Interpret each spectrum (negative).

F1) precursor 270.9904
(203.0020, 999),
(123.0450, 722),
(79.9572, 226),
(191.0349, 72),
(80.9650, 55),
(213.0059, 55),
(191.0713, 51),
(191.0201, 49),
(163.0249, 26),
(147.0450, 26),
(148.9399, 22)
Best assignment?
Ranked ion formulas (unconfirmed): C10H7O7S- (73% of fragment height). CE 30.

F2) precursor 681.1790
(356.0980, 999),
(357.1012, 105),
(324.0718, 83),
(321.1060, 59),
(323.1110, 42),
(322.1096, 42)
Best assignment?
Ranked ion formulas (unconfirmed): C29H33N2O17- (100% of fragment height). CE 10.

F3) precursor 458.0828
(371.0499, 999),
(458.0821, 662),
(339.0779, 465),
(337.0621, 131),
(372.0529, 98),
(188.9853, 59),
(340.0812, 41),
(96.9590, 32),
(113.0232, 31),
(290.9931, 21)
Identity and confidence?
Ranked ion formulas (unconfirmed): C24H16N3O5S- (97% of fragment height). CE 25.

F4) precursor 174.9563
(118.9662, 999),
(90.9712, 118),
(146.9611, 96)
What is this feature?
Likely inorganic or metal-containing ion. CE 40.

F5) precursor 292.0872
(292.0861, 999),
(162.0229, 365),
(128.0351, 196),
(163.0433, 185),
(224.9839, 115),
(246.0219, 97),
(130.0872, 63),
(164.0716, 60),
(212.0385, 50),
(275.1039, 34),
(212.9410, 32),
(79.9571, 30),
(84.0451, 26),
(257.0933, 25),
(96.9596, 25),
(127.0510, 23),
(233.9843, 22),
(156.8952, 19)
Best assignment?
Fragment formulas: 163.0433 C6H11O3S-, 162.0229 C5H8NO3S-, 130.0872 C6H12NO2-, 128.0351 C5H6NO3-. Best ion formula, uncertain: C11H18NO6S-. Class: Carboxylic acids and derivatives. CE 20.

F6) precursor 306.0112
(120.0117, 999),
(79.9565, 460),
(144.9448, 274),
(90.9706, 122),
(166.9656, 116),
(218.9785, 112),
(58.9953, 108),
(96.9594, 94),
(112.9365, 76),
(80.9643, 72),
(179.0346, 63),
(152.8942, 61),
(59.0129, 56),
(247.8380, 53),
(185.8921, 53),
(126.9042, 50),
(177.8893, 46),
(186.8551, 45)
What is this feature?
Best ion formula, uncertain: C11H8N5O2S2-. Another ion of the same compound would help confirm this. CE 50.

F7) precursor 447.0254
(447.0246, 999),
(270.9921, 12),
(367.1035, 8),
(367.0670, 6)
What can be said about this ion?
Assigned ions: 367.0670 C16H15O10-, 270.9921 C10H7O7S-. Best ion formula, uncertain: C16H15O13S-. CE 10.

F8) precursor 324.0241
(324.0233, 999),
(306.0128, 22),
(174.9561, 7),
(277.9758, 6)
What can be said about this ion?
[M-H]- of C11H11N5O3S2; best candidate, uncertain: Urothion, CSc1c(C(O)CO)sc2nc3nc(N)[nH]c(=O)c3nc12. A better scan would help confirm this. CE 15.
Ranked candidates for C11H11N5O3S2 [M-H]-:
  Urothion, CSc1c(C(O)CO)sc2nc3nc(N)[nH]c(=O)c3nc12: 66%
  not listed: 34%

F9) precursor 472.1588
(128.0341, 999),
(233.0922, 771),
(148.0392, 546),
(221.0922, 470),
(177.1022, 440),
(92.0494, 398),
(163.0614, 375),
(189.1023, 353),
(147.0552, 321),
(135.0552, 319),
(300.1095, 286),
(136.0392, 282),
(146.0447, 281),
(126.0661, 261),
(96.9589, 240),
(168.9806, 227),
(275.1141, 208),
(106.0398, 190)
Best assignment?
Best ion formula, uncertain: C21H27O12-. What was isolated is the M+1 isotope of that ion. CE 50.

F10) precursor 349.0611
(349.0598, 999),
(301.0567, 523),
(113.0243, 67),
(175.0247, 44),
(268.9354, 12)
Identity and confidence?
Ranked ion formulas (unconfirmed): C14H13N4O5S- (83% of fragment height). Mass differences fit CH4S to 301.0567. Small ions: 113.0243 C5H5O3-. CE 10.

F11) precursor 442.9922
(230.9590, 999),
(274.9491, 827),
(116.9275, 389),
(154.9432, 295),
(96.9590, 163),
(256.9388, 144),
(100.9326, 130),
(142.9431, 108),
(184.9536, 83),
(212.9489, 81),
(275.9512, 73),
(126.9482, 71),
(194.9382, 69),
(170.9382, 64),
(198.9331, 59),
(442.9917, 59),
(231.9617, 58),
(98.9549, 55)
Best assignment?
Likely inorganic or metal-containing ion. CE 25.

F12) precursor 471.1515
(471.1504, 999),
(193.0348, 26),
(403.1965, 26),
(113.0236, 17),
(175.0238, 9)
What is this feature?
Peaks explained: 193.0348 C6H9O7-, 113.0236 C5H5O3-. Ion C21H27O12-, likely [M-H]- of C21H28O12; structure open. CE 20.

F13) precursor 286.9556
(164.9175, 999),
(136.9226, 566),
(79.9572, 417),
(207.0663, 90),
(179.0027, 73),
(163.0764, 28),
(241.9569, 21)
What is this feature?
Likely inorganic or metal-containing ion. CE 40.

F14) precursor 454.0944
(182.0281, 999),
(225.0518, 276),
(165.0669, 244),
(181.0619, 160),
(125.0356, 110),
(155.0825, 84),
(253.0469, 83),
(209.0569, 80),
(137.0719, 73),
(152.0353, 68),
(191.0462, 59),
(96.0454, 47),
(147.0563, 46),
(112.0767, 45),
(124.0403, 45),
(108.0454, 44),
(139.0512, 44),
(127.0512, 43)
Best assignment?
Ranked ion formulas (unconfirmed): C18H20N3O9S- (100% of fragment height). CE 40.

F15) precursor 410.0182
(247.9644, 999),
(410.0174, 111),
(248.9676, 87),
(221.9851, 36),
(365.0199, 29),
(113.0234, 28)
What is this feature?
Likely inorganic or metal-containing ion. CE 30.

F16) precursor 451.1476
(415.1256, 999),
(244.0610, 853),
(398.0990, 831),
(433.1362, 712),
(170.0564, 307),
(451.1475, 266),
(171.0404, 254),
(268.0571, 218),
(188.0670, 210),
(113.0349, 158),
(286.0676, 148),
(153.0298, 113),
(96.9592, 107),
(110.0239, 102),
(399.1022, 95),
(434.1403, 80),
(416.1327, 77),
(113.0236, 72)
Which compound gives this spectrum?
Fragments: 433.1362 C19H21N4O8-, 415.1256 C19H19N4O7-, 398.0990 C19H16N3O7-, 244.0610 C13H10NO4-, 171.0404 C6H7N2O4-, 170.0564 C6H8N3O3-. Ion C19H23N4O9-, likely [M-H]- of C19H24N4O9; structure open. CE 20.

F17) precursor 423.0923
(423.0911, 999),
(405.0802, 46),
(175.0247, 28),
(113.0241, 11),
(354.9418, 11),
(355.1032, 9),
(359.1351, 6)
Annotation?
Ranked ion formulas (unconfirmed): C19H19O11- (76% of fragment height); C12H24O14P- (76% of fragment height). Mass differences fit H2O to 405.0802. Small ions: 113.0241 C5H5O3-. Possible markers: 113.0241 (hexuronic acid or hexose fragment). CE 10.

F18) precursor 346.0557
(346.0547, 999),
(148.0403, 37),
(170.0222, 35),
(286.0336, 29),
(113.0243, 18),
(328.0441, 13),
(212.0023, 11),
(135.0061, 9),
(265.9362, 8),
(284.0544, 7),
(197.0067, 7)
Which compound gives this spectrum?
Mass differences fit H2O to 328.0441, C2H4O2 to 286.0336, C6H8O6 to 170.0222. Small ions: 113.0243 C5H5O3-. Possible markers: 113.0243 (hexuronic acid or hexose fragment). CE 20.

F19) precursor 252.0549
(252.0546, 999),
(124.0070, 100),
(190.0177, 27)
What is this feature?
Fragment formulas: 190.0177 C6H8NO4S-, 124.0070 C2H6NO3S-. Ion C8H14NO6S-, likely [M-H]- of C8H15NO6S; structure open. CE 10.

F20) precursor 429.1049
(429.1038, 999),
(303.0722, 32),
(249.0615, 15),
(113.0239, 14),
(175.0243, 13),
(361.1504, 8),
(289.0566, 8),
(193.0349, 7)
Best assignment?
Ranked ion formulas (unconfirmed): C18H21O12- (88% of fragment height); C19H17N4O8- (88% of fragment height). If right, neutral C18H22O12, [M-H]-. Under C18H21O12-: assigned ions: 303.0722 C12H15O9-, 249.0615 C9H13O8-, 113.0239 C5H5O3-. CE 10.

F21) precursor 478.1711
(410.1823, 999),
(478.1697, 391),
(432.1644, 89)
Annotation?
Ranked ion formulas (unconfirmed): C23H28NO10- (93% of fragment height). CE 15.

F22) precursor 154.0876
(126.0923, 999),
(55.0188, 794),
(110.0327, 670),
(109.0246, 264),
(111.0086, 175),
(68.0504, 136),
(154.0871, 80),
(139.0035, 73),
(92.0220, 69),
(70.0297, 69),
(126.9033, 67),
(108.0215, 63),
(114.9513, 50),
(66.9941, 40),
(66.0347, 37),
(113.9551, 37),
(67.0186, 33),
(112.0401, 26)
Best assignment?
Fragments: 126.0923 C7H12NO-, 70.0297 C3H4NO-, 68.0504 C4H6N-, 55.0188 C3H3O-. Ion C8H12NO2-, likely [M-H]- of C8H13NO2; structure open. CE 40.

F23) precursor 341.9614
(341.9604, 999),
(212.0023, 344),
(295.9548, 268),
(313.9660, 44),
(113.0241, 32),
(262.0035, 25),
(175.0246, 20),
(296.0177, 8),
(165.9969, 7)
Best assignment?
Likely inorganic or metal-containing ion. A better scan would help confirm this. CE 10.

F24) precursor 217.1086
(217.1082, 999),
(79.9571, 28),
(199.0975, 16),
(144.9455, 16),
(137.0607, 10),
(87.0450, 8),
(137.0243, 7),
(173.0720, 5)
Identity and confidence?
Mass differences fit H2O to 199.0975. Small ions: 87.0450 C4H7O2-. CE 10.

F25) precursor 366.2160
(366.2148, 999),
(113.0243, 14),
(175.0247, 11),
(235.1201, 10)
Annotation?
Ion C17H28N5O4-, likely [M-H]- of C17H29N5O4; structure open. A better scan would help confirm this. CE 10.

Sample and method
Source given for the study: Homo sapiens
Title: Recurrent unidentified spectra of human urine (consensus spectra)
